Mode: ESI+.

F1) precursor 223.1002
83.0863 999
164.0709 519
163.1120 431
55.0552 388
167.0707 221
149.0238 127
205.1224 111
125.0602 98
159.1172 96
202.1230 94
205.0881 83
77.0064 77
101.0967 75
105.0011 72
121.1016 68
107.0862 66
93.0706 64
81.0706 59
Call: Ion C9H19O4S+, likely [M+H]+ of C9H18O4S; structure open. tR 10.7 min.

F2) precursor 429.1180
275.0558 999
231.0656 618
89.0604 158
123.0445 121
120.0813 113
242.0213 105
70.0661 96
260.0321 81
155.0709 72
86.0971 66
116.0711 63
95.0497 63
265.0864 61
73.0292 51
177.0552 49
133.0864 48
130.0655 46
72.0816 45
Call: Fragments with one fitting formula: 120.0813 C8H10N+, 116.0711 C5H10NO2+, 95.0497 C6H7O+, 89.0604 C4H9O2+, 86.0971 C5H12N+, 73.0292 C3H5O2+, 70.0661 C4H8N+. Candidate ion formulas, none certain: C14H25N2O11S+ (100% of fragment height). tR 10.7 min.

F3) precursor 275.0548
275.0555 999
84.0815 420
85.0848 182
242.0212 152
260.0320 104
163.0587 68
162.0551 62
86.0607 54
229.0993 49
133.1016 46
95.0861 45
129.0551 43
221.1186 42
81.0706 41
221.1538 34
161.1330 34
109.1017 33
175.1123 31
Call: Fragments with one fitting formula: 86.0607 C4H8NO+, 84.0815 C5H10N+, 81.0706 C6H9+. tR 10.7 min.

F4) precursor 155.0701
109.1017 999
81.0706 928 C6H9+
67.0551 902 C5H7+
95.0862 824
95.0498 572 C6H7O+
123.0445 374 C7H7O2+
109.0654 282 C7H9O+
137.0964 270
140.0473 249 C7H8O3+•
97.0655 234 C6H9O+
155.0707 215 C8H11O3+ (precursor)
137.0600 195 C8H9O2+
93.0705 189 C7H9+
137.1330 158
91.0549 149 C7H7+
71.0500 118 C4H7O+
79.0549 115 C6H7+
55.0552 112 C4H7+
Call: Ion formula C8H11O3+; adduct and structure open. Possibly formed in the source. tR 10.7 min.

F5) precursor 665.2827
474.1671 999 C26H24N3O6+
140.0708 739 C7H10NO2+
303.1345 723 C16H19N2O4+
204.0660 699 C11H10NO3+
313.1189 621 C17H17N2O4+
475.1748 518
273.1240 470 C15H17N2O3+
174.0553 430 C10H8NO2+
285.1240 407 C16H17N2O3+
416.1611 330 C24H22N3O4+
206.0816 309 C11H12NO3+
433.1639 160
456.1569 140 C26H22N3O5+
434.1721 138 C24H24N3O5+
476.1823 124 C26H26N3O6+
615.2462 119 C33H35N4O8+
122.0604 119 C7H8NO+
415.1537 114
Call: Ion formula probably C34H41N4O10+. tR 10.7 min.

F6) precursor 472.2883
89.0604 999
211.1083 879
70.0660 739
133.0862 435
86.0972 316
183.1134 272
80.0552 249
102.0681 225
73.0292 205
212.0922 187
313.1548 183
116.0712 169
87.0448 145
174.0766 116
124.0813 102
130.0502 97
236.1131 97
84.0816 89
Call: Fragments with one fitting formula: 130.0502 C5H8NO3+, 116.0712 C5H10NO2+, 89.0604 C4H9O2+, 87.0448 C4H7O2+, 86.0972 C5H12N+, 84.0816 C5H10N+, 73.0292 C3H5O2+, 70.0660 C4H8N+. tR 10.7 min.

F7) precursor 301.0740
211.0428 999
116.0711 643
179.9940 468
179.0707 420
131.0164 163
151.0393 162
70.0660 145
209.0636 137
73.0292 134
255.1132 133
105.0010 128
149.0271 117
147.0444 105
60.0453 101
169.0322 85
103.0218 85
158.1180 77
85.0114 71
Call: Fragments with one fitting formula: 73.0292 C3H5O2+, 70.0660 C4H8N+, 60.0453 C2H6NO+. tR 10.7 min.

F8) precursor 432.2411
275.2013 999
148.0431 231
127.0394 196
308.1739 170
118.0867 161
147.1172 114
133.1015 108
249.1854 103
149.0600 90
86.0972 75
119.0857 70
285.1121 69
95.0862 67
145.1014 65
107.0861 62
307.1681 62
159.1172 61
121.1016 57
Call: Fragments with one fitting formula: 159.1172 C12H15+, 147.1172 C11H15+, 145.1014 C11H13+, 133.1015 C10H13+, 121.1016 C9H13+, 119.0857 C9H11+, 118.0867 C5H12NO2+, 107.0861 C8H11+, 95.0862 C7H11+, 86.0972 C5H12N+. tR 10.7 min.

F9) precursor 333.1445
157.0764 999 C10H9N2+
160.0760 794 C10H10NO+
287.1403 773 C16H19N2O3+
130.0655 614 C9H8N+
188.0922 338 C8H14NO4+
175.0872 337 C10H11N2O+
269.1906 324
142.0866 305 C7H12NO2+
158.0603 302 C10H8NO+
333.1448 251 C17H21N2O5+ (precursor)
234.1494 249 C14H20NO2+
241.1343 197 C15H17N2O+
146.0606 181 C9H8NO+
287.2020 173
86.0972 154 C5H12N+
241.1950 135
146.0450 131 C5H8NO4+
156.1020 117 C8H14NO2+
Call: Ion C17H21N2O5+, likely [M+H]+ of C17H20N2O5; structure open. tR 10.8 min.
Chance of each structure for C17H20N2O5 [M+H]+: CC(C)CC1(C(=O)O)NC(C(=O)O)CC12C(=O)Nc1ccccc12 (in silico), p=0.12; not listed, p=0.88

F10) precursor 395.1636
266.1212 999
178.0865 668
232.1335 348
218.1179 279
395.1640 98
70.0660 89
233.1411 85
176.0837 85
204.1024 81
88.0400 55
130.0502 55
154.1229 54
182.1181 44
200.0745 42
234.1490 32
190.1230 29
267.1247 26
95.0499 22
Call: Losses from the precursor: C5H7NO3 to 266.1212. Fragments with one fitting formula: 130.0502 C5H8NO3+, 88.0400 C3H6NO2+, 70.0660 C4H8N+. Candidate ion formulas, none certain: C19H27N2O5S+ (100% of fragment height). tR 10.8 min.

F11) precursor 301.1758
116.0710 999 C5H10NO2+
70.0660 455 C4H8N+
211.0428 235
60.0453 187 C2H6NO+
179.0707 106
158.1179 91 C8H16NO2+
168.1388 73 C10H18NO+
186.1131 59 C9H16NO3+
283.1665 49 C14H23N2O4+
255.1142 48
151.0395 42 C8H7O3+
190.0694 42
179.9942 40
131.0165 38
209.0635 35
105.0010 35
99.0809 34
81.0705 34
Call: Ion C14H25N2O5+, likely [M+H]+ of C14H24N2O5; structure open. tR 10.8 min.

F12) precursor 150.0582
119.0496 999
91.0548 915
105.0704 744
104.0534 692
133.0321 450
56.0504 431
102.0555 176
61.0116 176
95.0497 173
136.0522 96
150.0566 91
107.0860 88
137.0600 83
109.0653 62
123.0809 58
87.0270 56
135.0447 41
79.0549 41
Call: Ion formula C5H12NO2S+; adduct and structure open. Possibly formed in the source. Much of the strong signal is not assigned to this ion. tR 10.8 min.

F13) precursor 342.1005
179.0706 999 C10H11O3+
147.0443 618 C9H7O2+
70.0660 501 C4H8N+
168.1386 254
55.0188 129 C3H3O+
116.0711 113 C5H10NO2+
211.0427 112 C10H11O3S+
196.1335 95 C11H18NO2+
119.0496 84 C8H7O+
196.0610 77 C9H10NO4+
122.0275 76 C3H8NO2S+
130.0502 68 C5H8NO3+
155.0815 63
86.0972 61 C5H12N+
187.1080 55
298.0895 51
146.0272 37
84.0450 36
Call: Ion C15H20NO6S+, likely [M+H]+ of C15H19NO6S; structure open. tR 10.8 min.

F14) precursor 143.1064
85.0654 999 C5H9O+
97.1018 143 C7H13+
69.0343 139 C4H5O+
55.0552 113 C4H7+
83.0863 107 C6H11+
67.0551 93 C5H7+
125.0965 83 C8H13O+
69.0707 63 C5H9+
57.0708 53 C4H9+
97.0654 52 C6H9O+
107.0860 35
83.0499 31
143.1069 24 C8H15O2+ (precursor)
79.0550 24
125.0602 22
55.0188 22
81.0706 20
71.0500 20
Call: Ion formula probably C8H15O2+. This scan alone may not settle the call. tR 10.8 min.

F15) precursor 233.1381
133.1013 999 C10H13+
151.1119 876 C10H15O+
187.0956 669
188.0708 465
215.1279 427 C11H19O4+
179.1069 398 C11H15O2+
109.1016 265 C8H13+
161.0962 185 C11H13O+
169.1225 171 C10H17O2+
197.1175 144 C11H17O3+
91.0548 129 C7H7+
186.0916 115
107.0859 115 C8H11+
117.0373 98
118.0408 75
185.1006 75
160.0759 74
130.0654 72
Call: [M+H]+ of C11H20O5; a weak lead is 3-hydroxyundecanedioic acid, O=C(O)CCCCCCCC(O)CC(=O)O or something close to it. tR 10.8 min.
Chance of each structure for C11H20O5 [M+H]+: 3-hydroxyundecanedioic acid, O=C(O)CCCCCCCC(O)CC(=O)O, p=0.32; not listed, p=0.68

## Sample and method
Source: Mus musculus
Mass spectrometer: Q-Exactive
Study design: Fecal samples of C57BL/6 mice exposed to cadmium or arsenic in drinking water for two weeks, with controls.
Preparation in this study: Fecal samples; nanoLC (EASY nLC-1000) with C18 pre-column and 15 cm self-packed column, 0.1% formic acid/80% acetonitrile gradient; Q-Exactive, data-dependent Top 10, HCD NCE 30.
Medium: drinking water
Strain: C57BL/6
Material: feces
Time: 2 weeks exposure
Method: nanoLC Q-Exactive positive DDA
Title: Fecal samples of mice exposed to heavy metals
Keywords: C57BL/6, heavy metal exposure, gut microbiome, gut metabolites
